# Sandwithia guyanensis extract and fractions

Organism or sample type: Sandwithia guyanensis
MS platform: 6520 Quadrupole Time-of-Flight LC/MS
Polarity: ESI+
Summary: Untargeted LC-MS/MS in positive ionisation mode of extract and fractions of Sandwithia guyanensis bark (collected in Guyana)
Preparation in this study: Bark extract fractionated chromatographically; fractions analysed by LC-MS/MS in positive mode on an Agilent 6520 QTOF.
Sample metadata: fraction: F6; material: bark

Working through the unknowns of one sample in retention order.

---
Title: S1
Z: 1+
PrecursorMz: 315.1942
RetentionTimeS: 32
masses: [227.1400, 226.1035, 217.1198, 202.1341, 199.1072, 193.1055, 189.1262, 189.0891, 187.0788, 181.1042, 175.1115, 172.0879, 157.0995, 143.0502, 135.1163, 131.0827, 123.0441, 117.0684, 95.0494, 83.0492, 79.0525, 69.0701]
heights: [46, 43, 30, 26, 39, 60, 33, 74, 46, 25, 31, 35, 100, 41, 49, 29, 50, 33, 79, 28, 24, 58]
Ion formula probably C20H27O3+.

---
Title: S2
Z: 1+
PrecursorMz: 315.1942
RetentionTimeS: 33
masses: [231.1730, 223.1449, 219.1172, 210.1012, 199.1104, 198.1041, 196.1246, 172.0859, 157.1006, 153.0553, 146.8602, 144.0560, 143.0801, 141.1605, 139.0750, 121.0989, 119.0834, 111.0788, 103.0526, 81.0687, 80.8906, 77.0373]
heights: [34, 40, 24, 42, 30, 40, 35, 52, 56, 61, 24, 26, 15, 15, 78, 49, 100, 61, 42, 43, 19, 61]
Ion formula probably C20H27O3+.

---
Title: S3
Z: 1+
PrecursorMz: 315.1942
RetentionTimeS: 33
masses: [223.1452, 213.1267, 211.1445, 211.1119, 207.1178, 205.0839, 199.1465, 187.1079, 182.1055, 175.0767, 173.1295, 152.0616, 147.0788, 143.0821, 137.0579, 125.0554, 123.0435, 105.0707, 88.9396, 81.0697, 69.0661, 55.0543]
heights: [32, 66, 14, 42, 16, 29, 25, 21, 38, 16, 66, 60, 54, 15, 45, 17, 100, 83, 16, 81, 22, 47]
assignment: [null, "C15H17O+", null, "C15H15O+", null, null, null, null, null, null, null, "C12H8+•", null, null, null, null, "C7H7O2+", "C8H9+", null, "C6H9+", null, "C4H7+"]
C20H27O3+; most likely C20H26O3 as [M+H]+. No structure assigned. (p = 0.75).
Chance of each structure for C20H26O3 [M+H]+: Jolkinolide A, CC1=C2C(=CC3C4(C)CCCC(C)(C)C4CCC34OC24)OC1=O, p=0.09; 3-(3,7-dimethyloctyl)-4-hydroxynaphthalene-1,2-dione, CC(C)CCCC(C)CCC1=C(O)c2ccccc2C(=O)C1=O, p=0.04; not listed, p=0.87

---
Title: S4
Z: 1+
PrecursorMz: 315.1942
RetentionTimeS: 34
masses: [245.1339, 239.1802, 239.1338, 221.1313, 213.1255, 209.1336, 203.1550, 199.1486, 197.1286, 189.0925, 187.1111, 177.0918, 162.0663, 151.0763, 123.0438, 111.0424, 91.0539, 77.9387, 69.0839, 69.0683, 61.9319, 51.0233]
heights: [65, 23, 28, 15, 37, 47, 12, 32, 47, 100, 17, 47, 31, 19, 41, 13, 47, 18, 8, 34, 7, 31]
Ion formula C20H27O3+; adduct and structure open.

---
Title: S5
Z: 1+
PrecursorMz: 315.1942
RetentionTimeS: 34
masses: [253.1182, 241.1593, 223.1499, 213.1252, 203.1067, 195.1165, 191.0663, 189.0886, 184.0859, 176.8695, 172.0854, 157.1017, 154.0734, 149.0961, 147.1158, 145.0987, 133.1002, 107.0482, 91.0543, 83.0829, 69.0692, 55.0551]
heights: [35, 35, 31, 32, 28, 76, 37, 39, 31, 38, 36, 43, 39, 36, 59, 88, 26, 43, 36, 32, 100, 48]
Ion formula C20H27O3+; adduct and structure open.

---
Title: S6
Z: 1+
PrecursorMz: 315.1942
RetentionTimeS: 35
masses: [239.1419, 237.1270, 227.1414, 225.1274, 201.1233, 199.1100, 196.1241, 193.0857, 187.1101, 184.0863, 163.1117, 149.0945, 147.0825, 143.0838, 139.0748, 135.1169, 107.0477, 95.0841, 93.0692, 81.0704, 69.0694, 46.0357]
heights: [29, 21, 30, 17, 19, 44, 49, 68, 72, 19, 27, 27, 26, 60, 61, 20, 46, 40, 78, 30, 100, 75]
Ion formula C20H27O3+; adduct and structure open.

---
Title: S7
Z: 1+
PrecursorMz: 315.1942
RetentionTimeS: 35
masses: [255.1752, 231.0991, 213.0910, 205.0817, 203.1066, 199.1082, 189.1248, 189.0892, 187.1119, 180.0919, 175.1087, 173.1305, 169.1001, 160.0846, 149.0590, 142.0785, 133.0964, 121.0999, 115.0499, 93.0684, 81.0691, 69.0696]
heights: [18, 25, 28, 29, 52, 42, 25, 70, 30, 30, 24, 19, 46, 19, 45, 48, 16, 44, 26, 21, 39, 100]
C20H27O3+; most likely C20H26O3 as [M+H]+. No structure assigned.

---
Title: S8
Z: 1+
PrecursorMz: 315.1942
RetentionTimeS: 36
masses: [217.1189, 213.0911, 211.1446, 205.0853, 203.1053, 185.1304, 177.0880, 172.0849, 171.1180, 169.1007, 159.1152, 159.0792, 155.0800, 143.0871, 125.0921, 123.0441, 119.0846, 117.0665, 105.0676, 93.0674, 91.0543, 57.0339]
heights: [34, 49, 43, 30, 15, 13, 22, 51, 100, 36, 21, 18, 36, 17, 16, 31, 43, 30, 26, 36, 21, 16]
Ion formula C20H27O3+; adduct and structure open. Some main peaks are unassigned, so the spectrum may be mixed.

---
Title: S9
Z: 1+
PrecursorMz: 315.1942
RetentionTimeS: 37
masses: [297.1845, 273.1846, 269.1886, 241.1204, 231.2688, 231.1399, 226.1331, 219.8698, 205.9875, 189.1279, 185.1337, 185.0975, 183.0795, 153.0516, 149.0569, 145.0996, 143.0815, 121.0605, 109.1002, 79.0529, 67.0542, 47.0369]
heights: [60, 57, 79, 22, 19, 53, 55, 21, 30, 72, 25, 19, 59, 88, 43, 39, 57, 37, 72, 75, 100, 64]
Ion formula C20H27O3+; adduct and structure open.

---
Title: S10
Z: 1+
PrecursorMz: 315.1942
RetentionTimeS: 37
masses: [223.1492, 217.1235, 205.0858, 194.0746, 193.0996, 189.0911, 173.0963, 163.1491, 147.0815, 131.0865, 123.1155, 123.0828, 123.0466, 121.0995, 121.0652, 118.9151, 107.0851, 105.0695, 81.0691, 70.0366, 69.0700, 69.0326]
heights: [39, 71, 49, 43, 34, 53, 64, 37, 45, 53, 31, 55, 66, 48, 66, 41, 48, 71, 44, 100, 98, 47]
assignment: ["C17H19+ loss of C3H8O3", null, "C12H13O3+", null, null, "C12H13O2+", "C12H13O+", "C12H19+", "C10H11O+", "C10H11+", null, null, null, null, "C8H9O+", null, "C8H11+", "C8H9+", "C6H9+", null, "C5H9+", "C4H5O+"]
Ion formula C20H27O3+; adduct and structure open. (p = 0.99).
Chance of each structure for C20H26O3 [M+H]+: 4-Oxoretinoic acid, CC(C=CC1=C(C)C(=O)CCC1(C)C)=CC=CC(C)=CC(=O)O, p=0.20; CC12C=CC(=O)C=C1C(CO)CC1C2CCC2(C)C(=O)CCC12, p=0.09; CC1(C)CCCC2(C)C3=C(CCC12)C(=O)C1=C(CC3)C(=O)OC1, p=0.04; not listed, p=0.67

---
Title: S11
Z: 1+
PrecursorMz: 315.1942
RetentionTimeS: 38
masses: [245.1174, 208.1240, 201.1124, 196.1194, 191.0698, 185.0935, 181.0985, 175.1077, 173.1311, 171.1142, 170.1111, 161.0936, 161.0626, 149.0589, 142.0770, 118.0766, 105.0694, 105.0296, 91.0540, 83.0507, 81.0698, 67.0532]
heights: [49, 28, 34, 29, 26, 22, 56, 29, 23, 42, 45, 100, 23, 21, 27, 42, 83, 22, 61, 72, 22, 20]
C20H27O3+; most likely C20H26O3 as [M+H]+. No structure assigned. Some main peaks are unassigned, so the spectrum may be mixed.

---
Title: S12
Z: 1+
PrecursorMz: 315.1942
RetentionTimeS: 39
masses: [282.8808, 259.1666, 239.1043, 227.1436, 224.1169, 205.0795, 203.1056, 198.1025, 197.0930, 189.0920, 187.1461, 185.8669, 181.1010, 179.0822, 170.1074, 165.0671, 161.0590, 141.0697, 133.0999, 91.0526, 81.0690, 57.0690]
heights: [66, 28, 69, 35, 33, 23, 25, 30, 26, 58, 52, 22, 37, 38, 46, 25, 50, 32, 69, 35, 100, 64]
Ion formula probably C20H27O3+.

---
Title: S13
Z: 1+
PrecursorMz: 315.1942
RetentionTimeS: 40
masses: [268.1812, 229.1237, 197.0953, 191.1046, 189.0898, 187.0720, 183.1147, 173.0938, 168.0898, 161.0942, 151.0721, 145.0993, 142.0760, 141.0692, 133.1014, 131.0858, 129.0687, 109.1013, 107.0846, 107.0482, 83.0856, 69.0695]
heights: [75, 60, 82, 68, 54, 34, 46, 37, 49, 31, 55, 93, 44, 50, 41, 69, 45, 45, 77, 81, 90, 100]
Ion formula C20H27O3+; adduct and structure open.

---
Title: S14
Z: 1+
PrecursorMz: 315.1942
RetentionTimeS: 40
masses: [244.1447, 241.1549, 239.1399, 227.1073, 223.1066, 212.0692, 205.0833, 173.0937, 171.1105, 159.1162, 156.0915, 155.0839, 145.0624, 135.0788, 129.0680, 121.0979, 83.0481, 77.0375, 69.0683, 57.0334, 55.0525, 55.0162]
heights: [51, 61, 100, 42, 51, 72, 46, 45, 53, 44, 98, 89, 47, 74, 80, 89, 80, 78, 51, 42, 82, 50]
Ion formula probably C20H27O3+. Some main peaks are unassigned, so the spectrum may be mixed.

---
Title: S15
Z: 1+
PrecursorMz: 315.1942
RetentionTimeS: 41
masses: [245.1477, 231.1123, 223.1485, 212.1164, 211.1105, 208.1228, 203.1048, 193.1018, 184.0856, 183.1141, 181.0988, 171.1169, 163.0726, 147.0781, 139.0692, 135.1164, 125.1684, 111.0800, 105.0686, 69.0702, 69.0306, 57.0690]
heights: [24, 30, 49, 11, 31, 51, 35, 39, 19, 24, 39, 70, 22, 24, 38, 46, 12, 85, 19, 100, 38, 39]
Ion formula C20H27O3+; adduct and structure open.

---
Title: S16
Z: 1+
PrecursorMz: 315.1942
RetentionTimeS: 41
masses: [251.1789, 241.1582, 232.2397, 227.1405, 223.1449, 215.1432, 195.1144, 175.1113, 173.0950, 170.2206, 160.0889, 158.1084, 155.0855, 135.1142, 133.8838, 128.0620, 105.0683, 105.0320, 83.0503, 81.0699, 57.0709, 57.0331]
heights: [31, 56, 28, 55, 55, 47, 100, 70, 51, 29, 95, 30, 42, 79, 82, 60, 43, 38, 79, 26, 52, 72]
Ion formula C20H27O3+; adduct and structure open.

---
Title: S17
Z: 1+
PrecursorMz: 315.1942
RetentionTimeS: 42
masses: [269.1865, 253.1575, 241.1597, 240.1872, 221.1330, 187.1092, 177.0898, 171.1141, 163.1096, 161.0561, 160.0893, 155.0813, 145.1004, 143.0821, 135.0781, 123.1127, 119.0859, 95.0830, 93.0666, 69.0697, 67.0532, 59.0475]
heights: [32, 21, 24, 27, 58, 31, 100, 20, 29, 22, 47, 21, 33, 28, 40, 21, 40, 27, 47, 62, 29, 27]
Ion formula C20H27O3+; adduct and structure open.

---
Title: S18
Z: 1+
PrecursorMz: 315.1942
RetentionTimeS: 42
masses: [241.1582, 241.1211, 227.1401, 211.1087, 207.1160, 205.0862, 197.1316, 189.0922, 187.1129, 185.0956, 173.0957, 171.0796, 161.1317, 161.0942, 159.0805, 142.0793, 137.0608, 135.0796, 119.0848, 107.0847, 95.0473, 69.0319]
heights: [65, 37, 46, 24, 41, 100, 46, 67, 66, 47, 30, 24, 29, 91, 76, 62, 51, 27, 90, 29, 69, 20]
C20H27O3+; most likely C20H26O3 as [M+H]+. No structure assigned.

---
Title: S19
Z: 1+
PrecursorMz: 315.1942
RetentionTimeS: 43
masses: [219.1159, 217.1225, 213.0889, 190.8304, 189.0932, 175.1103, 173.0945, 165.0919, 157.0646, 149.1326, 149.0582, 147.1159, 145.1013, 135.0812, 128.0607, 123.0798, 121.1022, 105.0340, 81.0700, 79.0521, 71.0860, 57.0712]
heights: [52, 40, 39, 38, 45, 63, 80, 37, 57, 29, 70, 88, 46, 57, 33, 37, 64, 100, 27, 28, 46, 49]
assignment: [null, "C14H17O2+ loss of C6H10O", null, null, null, null, null, "C10H13O2+", "C11H9O+", "C11H17+", null, "C11H15+", "C11H13+", "C9H11O+", null, "C8H11O+", null, "C7H5O+", "C6H9+", null, "C5H11+", null]
C20H27O3+; most likely C20H26O3 as [M+H]+. No structure assigned. (p = 0.74).
Chance of each structure: Estradiol acetate, CC(=O)Oc1ccc2c(c1)CCC1C2CCC2(C)C(O)CCC12 as [M+H]+, p=0.31; CC1=C(C=O)CC2C1(C)CCC(C)C2(C)CCC1=CC(=O)OC1O as [M+H-H2O]+, p=0.05; not listed, p=0.64

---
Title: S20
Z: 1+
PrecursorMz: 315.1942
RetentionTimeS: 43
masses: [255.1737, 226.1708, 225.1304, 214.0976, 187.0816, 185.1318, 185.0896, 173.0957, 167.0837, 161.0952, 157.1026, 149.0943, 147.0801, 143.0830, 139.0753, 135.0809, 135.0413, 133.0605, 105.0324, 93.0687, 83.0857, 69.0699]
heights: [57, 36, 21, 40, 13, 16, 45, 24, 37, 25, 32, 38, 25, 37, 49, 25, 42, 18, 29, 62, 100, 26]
Ion formula C20H27O3+; adduct and structure open.

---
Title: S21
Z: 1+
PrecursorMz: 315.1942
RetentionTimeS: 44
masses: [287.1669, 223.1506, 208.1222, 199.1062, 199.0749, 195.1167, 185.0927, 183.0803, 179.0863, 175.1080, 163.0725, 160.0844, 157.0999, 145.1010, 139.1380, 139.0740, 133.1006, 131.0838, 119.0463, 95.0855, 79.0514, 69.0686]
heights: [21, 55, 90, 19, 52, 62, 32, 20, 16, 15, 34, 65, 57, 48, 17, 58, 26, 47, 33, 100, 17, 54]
Ion formula C20H27O3+; adduct and structure open.

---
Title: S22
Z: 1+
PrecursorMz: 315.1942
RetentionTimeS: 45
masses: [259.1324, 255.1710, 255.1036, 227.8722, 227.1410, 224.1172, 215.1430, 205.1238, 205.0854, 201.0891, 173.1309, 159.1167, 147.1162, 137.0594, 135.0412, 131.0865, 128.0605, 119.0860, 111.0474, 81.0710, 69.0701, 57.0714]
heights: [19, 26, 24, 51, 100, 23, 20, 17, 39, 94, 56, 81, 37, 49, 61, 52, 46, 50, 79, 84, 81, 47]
Ion formula C20H27O3+; adduct and structure open.
